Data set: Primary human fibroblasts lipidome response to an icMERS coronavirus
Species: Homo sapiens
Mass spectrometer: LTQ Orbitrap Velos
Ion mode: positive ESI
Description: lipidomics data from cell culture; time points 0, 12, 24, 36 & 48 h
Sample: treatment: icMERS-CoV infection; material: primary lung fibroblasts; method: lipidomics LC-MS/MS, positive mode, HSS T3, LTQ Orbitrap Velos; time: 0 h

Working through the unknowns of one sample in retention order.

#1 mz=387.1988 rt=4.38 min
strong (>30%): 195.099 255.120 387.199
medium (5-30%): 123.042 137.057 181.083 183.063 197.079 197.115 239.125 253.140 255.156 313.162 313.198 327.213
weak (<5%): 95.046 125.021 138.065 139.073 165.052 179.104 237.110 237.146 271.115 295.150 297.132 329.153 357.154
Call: Ion C17H32NaO8+, likely [M+Na]+ of C17H32O8; structure open. (p = 0.86).
Peak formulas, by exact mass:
- m/z 387.199 C17H32NaO8+ (precursor)
- m/z 313.198 C15H30NaO5+ (loss of C2H2O3)
- m/z 313.162 C14H26NaO6+ (loss of C3H6O2)
- m/z 271.115 C11H20NaO6+
- m/z 255.156 C12H24NaO4+
- m/z 255.120 C11H20NaO5+
- m/z 253.140 C12H22NaO4+
- m/z 239.125 C11H20NaO4+
- m/z 237.110 C11H18NaO4+
- m/z 197.115 C9H18NaO3+
- m/z 197.079 C8H14NaO4+
- m/z 195.099 C9H16NaO3+
- m/z 183.063 C7H12NaO4+
- m/z 181.083 C8H14NaO3+
- m/z 165.052 C7H10NaO3+
- m/z 139.073 C6H12NaO2+
- m/z 137.057 C6H10NaO2+
- m/z 125.021 C4H6NaO3+
- m/z 123.042 C5H8NaO2+

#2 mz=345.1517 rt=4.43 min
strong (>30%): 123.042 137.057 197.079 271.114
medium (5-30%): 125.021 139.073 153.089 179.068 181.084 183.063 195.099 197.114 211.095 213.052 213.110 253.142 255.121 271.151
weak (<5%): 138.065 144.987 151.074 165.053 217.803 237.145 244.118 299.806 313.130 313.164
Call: Ion C14H26NaO8+, likely [M+Na]+ of C14H26O8; structure open. (p = 0.77).
Peak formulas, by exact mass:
- m/z 271.151 C12H24NaO5+ (loss of C2H2O3)
- m/z 271.114 C11H20NaO6+ (loss of C3H6O2)
- m/z 255.121 C11H20NaO5+ (loss of C3H6O3)
- m/z 213.110 C9H18NaO4+
- m/z 211.095 C9H16NaO4+
- m/z 197.114 C9H18NaO3+
- m/z 197.079 C8H14NaO4+
- m/z 195.099 C9H16NaO3+
- m/z 183.063 C7H12NaO4+
- m/z 181.084 C8H14NaO3+
- m/z 179.068 C8H12NaO3+
- m/z 153.089 C7H14NaO2+
- m/z 139.073 C6H12NaO2+
- m/z 137.057 C6H10NaO2+
- m/z 125.021 C4H6NaO3+
- m/z 123.042 C5H8NaO2+

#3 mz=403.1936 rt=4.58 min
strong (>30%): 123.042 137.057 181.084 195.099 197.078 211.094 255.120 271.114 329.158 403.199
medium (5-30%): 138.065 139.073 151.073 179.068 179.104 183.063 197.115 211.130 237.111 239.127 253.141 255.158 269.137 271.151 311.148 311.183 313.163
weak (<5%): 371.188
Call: Candidate ion formulas, none certain: C17H32NaO9+, score 0.29. Neutral losses: C5H8O4 to 271.151.

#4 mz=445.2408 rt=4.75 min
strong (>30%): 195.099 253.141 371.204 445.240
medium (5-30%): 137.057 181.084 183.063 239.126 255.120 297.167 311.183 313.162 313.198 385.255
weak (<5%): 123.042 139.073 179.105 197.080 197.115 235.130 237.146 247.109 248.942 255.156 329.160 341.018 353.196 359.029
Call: Tentative composition C20H38NaO9+. (p = 0.69).
Peak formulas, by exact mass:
- m/z 445.240 C20H38NaO9+ (precursor)
- m/z 371.204 C17H32NaO7+ (loss of C3H6O2)
- m/z 353.196 C19H29O6+ (loss of CH9NaO3)
- m/z 313.198 C15H30NaO5+
- m/z 313.162 C14H26NaO6+
- m/z 311.183 C15H28NaO5+
- m/z 297.167 C14H26NaO5+
- m/z 255.156 C12H24NaO4+
- m/z 255.120 C11H20NaO5+
- m/z 253.141 C12H22NaO4+
- m/z 239.126 C11H20NaO4+
- m/z 237.146 C12H22NaO3+
- m/z 235.130 C12H20NaO3+
- m/z 197.115 C9H18NaO3+
- m/z 195.099 C9H16NaO3+
- m/z 183.063 C7H12NaO4+
- m/z 181.084 C8H14NaO3+
- m/z 179.105 C9H16NaO2+
- m/z 139.073 C6H12NaO2+
- m/z 137.057 C6H10NaO2+
- m/z 123.042 C5H8NaO2+

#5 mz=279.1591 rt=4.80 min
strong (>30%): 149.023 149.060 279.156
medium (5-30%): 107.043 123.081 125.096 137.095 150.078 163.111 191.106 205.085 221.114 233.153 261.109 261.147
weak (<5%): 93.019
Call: [M+H]+ of C16H22O4; a weak lead is Dibutyl phthalate, CCCCOC(=O)c1ccccc1C(=O)OCCCC or something close to it. Class: Benzene and substituted derivatives. (p = 0.60).
Chance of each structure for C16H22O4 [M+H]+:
- Dibutyl phthalate, CCCCOC(=O)c1ccccc1C(=O)OCCCC 0.31
- Butyl isobutyl phthalate, CCCCOC(=O)c1ccccc1C(=O)OCC(C)C 0.08
- Diisobutyl phthalate, CC(C)COC(=O)c1ccccc1C(=O)OCC(C)C 0.04
- other 0.57
Peak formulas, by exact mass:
- m/z 279.156 C16H23O4+ (precursor)
- m/z 233.153 C15H21O2+ (loss of CH2O2)
- m/z 205.085 C12H13O3+ (loss of C4H10O)
- m/z 191.106 C12H15O2+ (loss of C4H8O2)
- m/z 163.111 C11H15O+
- m/z 149.060 C9H9O2+
- m/z 149.023 C8H5O3+
- m/z 125.096 C8H13O+
- m/z 123.081 C8H11O+
- m/z 93.019 C2H5O4+

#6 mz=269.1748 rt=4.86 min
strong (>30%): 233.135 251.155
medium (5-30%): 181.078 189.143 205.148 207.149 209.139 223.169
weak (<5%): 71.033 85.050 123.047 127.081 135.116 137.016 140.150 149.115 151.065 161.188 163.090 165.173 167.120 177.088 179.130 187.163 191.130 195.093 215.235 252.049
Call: Ion formula C15H25O4+; adduct and structure open. A better scan would help confirm this. Much of the strong signal is not assigned to this ion.

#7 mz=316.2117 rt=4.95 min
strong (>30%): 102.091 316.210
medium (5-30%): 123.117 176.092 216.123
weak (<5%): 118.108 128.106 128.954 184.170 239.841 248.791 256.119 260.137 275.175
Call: Tentatively COC(=O)CCC(=O)OCCN1C(C)(C)CC(O)CC1(C)C (C16H29NO5, [M+H]+). Class: Fatty Acyls. (p = 0.60).
Chance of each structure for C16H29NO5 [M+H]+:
- COC(=O)CCC(=O)OCCN1C(C)(C)CC(O)CC1(C)C 0.60
- C=C(CC(=O)OC)OOCCN1C(C)(C)CC(O)CC1(C)C 0.07
- COC(=O)CCC(=O)OCCN1C(C)(C)CCC(O)C1(C)C 0.05
- other 0.28
Peak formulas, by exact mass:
- m/z 316.210 C16H30NO5+ (precursor)
- m/z 216.123 C10H18NO4+
- m/z 184.170 C11H22NO+
- m/z 176.092 C7H14NO4+
- m/z 123.117 C9H15+
- m/z 102.091 C5H12NO+

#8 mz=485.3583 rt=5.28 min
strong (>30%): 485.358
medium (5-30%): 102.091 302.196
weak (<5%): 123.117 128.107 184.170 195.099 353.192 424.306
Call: [M+H]+ of C26H48N2O6, probably CC1(C)CC(OC(=O)CCC(=O)OC2CC(C)(C)N(CCO)C(C)(C)C2)CC(C)(C)N1CCO. Class: Piperidines. (p = 0.71).
Chance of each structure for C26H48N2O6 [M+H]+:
- CC1(C)CC(OC(=O)CCC(=O)OC2CC(C)(C)N(CCO)C(C)(C)C2)CC(C)(C)N1CCO 0.71
- CCON1C(C)(C)CC(OC(=O)CCC(=O)OC2CC(C)(C)N(OCC)C(C)(C)C2)CC1(C)C 0.04
- other 0.25
Peak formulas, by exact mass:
- m/z 485.358 C26H49N2O6+ (precursor)
- m/z 424.306 C24H42NO5+ (loss of C2H7NO)
- m/z 302.196 C15H28NO5+ (*OC(=O)CCC(=O)OC1CC(C)(C)N(CCO)C(C)(C)C1)
- m/z 184.170 C11H22NO+ (*C1CC(C)(C)N(CCO)C(C)(C)C1)
- m/z 128.107 C7H14NO+
- m/z 102.091 C5H12NO+

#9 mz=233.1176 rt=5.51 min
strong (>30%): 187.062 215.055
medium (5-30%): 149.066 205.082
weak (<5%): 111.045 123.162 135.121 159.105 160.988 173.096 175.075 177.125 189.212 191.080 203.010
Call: Ion formula C14H17O3+; adduct and structure open. A better scan would help confirm this. Much of the strong signal is not assigned to this ion.

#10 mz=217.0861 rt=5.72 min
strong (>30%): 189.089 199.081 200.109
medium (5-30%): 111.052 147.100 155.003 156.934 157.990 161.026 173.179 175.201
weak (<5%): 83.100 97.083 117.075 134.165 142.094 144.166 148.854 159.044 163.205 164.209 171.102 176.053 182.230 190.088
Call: Ion formula C13H13O3+; adduct and structure open. A better scan would help confirm this. Much of the strong signal is not assigned to this ion.

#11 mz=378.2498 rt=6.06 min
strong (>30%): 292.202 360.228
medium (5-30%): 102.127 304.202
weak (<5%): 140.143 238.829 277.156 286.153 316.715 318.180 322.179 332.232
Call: Tentative composition C19H32N5O3+. This ion alone may not settle the call.

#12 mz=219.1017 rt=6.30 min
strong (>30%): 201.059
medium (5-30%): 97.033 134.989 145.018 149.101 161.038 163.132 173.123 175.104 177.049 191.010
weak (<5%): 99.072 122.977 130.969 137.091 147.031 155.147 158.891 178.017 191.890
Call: Ion formula C13H15O3+; adduct and structure open. A better scan would help confirm this. Much of the strong signal is not assigned to this ion.

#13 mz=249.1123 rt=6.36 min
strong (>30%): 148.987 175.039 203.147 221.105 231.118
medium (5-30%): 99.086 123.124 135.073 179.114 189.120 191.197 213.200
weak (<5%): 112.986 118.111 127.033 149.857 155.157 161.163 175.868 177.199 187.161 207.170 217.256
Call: Ion formula C14H17O4+; adduct and structure open. A better scan would help confirm this. Much of the strong signal is not assigned to this ion.

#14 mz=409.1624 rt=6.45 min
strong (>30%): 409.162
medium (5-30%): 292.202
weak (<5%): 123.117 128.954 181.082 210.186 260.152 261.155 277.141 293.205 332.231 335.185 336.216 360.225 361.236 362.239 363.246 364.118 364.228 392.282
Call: Tentative composition C22H26NaO6+. This ion alone may not settle the call.

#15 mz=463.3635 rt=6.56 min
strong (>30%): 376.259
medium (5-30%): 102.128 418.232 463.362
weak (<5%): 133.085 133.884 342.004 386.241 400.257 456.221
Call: Candidate ion formulas, none certain: C26H47N4O3+, score 0.18. Small ions: 102.128 C6H16N+.

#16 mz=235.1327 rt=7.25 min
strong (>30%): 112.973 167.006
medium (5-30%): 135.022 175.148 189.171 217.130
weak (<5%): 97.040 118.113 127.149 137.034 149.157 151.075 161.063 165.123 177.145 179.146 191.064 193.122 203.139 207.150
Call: Ion formula C14H19O3+; adduct and structure open. A better scan would help confirm this. Much of the strong signal is not assigned to this ion.

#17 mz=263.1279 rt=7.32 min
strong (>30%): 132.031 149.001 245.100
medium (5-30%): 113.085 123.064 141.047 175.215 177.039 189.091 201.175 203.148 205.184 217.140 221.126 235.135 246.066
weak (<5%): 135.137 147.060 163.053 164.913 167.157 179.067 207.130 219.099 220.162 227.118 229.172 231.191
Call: Ion formula C15H19O4+; adduct and structure open. A better scan would help confirm this. Much of the strong signal is not assigned to this ion.

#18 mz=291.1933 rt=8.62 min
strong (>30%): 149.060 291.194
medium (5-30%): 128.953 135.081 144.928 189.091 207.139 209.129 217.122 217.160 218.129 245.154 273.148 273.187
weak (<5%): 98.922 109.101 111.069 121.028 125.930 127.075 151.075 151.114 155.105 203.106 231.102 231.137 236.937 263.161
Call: Small ions: 127.075 C7H11O2+, 109.101 C8H13+.

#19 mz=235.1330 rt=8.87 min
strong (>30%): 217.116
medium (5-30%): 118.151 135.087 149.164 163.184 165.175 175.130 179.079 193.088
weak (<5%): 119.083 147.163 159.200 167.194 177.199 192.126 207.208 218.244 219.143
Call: Ion formula C14H19O3+; adduct and structure open. A better scan would help confirm this. Much of the strong signal is not assigned to this ion.
